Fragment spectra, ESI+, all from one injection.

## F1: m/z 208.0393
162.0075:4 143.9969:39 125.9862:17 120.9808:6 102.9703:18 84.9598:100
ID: Reads as calcium adduct ion (CaC7H10N3O2+). Retention 305 s.

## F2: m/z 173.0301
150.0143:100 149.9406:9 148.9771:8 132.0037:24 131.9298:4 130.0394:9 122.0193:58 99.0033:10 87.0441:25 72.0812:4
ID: No confident match or formula. Retention 307 s.

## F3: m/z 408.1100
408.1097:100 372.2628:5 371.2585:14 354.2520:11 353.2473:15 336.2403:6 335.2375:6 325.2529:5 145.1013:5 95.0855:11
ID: Ion formula C18H19N5NaO3S+; adduct and structure open. Another ion of the same compound would help confirm this. Retention 309 s.

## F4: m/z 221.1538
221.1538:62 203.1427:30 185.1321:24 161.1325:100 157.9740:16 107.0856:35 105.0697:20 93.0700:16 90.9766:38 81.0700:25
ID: Ion C14H21O2+, likely [M+H]+ of C14H20O2; structure open. Retention 310 s.
Peak formulas, by exact mass: 81.0700 = C6H9+ | 93.0700 = C7H9+ | 105.0697 = C8H9+ | 107.0856 = C8H11+ | 161.1325 = C12H17+ (loss of C2H4O2) | 185.1321 = C14H17+ (loss of 2 H2O) | 203.1427 = C14H19O+ (loss of H2O) | 221.1538 = precursor

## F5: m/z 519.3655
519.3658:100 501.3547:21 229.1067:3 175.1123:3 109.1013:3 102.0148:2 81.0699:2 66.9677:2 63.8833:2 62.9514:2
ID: Tentative composition C29H52NaO6+. Retention 311 s.
Peak formulas, by exact mass: 81.0699 = C6H9+ | 109.1013 = C8H13+ | 175.1123 = C12H15O+ | 229.1067 = C11H17O5+ | 501.3547 = C29H50NaO5+ (loss of H2O) | 519.3658 = precursor

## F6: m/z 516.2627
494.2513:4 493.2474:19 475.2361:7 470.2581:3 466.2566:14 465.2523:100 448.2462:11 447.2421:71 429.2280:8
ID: Candidate ion formulas, none certain: C25H42NO8S+, score 0.69. Assuming C25H42NO8S+: fragments: 475.2361 C23H39O8S+, 447.2421 C22H39O7S+, 429.2280 C25H33O6+. Retention 314 s.

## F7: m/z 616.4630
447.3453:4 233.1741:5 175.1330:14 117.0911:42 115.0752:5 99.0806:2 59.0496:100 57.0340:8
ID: [M+NH4]+ of C30H62O11, probably PPG (10), CC(O)COC(C)COC(C)COC(C)COC(C)COC(C)COC(C)COC(C)COC(C)COC(C)CO. Class: Organooxygen compounds. Retention 315 s.
Candidates for C30H62O11 [M+NH4]+, with the chance of each: PPG (10), CC(O)COC(C)COC(C)COC(C)COC(C)COC(C)COC(C)COC(C)COC(C)COC(C)CO 81% | CC(O)COC(C)COC(C)COC(C)COC(C)COCC(C)OCC(C)OCC(C)OCC(C)OCC(C)O 6% | not listed 13%
Peak formulas, by exact mass: 57.0340 = C3H5O+ | 59.0496 = C3H7O+ | 115.0752 = C6H11O2+ | 117.0911 = C6H13O2+ | 175.1330 = C9H19O3+ | 233.1741 = C12H25O4+

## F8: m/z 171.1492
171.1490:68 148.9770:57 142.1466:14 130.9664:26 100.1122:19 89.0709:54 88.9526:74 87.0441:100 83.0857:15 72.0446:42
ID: Ion C9H19N2O+, likely [M+H]+ of C9H18N2O; structure open. Some main peaks are unassigned, so the spectrum may be mixed. Retention 318 s.

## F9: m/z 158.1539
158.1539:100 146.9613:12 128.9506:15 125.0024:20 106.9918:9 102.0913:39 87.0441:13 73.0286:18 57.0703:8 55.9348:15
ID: Ion C9H20NO+, likely [M+H]+ of C9H19NO; structure open. Retention 320 s.

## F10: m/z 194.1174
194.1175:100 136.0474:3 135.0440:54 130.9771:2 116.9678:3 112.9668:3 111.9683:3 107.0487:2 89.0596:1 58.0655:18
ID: [M]+ of C11H16NO2; best candidate, uncertain: (4-carboxyphenyl)methyl-trimethylazanium, C[N+](C)(C)Cc1ccc(C(=O)O)cc1. Retention 323 s.
Candidates for C11H16NO2 [M]+, with the chance of each: (4-carboxyphenyl)methyl-trimethylazanium, C[N+](C)(C)Cc1ccc(C(=O)O)cc1 57% | (3-carboxyphenyl)methyl-trimethylazanium, C[N+](C)(C)Cc1cccc(C(=O)O)c1 6% | not listed 37%
Peak formulas, by exact mass: 58.0655 = C3H8N+ | 107.0487 = C7H7O+ (loss of C4H9NO) | 135.0440 = C8H7O2+ (loss of C3H9N) | 194.1175 = precursor

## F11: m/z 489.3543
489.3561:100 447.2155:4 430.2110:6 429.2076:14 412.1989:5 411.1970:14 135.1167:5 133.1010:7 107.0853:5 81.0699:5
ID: Tentative composition C28H50NaO5+. Retention 323 s.

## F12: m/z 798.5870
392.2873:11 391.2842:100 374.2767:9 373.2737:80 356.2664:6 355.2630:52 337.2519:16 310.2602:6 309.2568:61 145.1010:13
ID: Likely 12-Ketolithocholic acid, CC(CCC(=O)O)C1CCC2C3CCC4CC(O)CCC4(C)C3CC(=O)C12C or a close isomer (C24H38O4, [2M+NH4]+). Class: Steroids and steroid derivatives. Another ion of the same compound would help confirm this. Retention 326 s.
Peak formulas, by exact mass: 145.1010 = C11H13+ | 309.2568 = C23H33+ | 337.2519 = C24H33O+ | 355.2630 = C24H35O2+ | 373.2737 = C24H37O3+ | 391.2842 = C24H39O4+

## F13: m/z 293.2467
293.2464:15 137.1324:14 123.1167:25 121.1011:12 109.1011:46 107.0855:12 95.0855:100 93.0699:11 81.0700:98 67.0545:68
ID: A weak lead: FA 18:3 methyl ester, C19H32O2, [M+H]+. Retention 327 s.
Peak formulas, by exact mass: 67.0545 = C5H7+ | 81.0700 = C6H9+ | 93.0699 = C7H9+ | 95.0855 = C7H11+ | 107.0855 = C8H11+ | 109.1011 = C8H13+ | 121.1011 = C9H13+ | 123.1167 = C9H15+ | 137.1324 = C10H17+ | 293.2464 = precursor

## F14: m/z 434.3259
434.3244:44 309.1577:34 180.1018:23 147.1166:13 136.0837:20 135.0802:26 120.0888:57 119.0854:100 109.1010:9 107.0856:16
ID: Tentative composition C26H44NO4+. Another ion of the same compound would help confirm this. Retention 329 s.
Peak formulas, by exact mass: 107.0856 = C8H11+ | 109.1010 = C8H13+ | 119.0854 = C9H11+ | 135.0802 = C9H11O+ | 147.1166 = C11H15+ | 180.1018 = C10H14NO2+ | 434.3244 = precursor

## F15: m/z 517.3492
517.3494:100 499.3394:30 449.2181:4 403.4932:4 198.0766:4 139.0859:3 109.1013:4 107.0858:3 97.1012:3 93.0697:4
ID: Tentative composition C29H50NaO6+. Retention 330 s.
Peak formulas, by exact mass: 93.0697 = C7H9+ | 97.1012 = C7H13+ | 107.0858 = C8H11+ | 109.1013 = C8H13+ | 499.3394 = C29H48NaO5+ (loss of H2O) | 517.3494 = precursor

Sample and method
Organism or sample type: Mus musculus
MS platform: Q Exactive
Preparation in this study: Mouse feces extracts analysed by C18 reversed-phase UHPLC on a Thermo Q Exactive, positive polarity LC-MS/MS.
Medium: high-fat diet
Genotype: Fpr1 knockout
Material: feces
Data set: SEED - Fpr1
Repository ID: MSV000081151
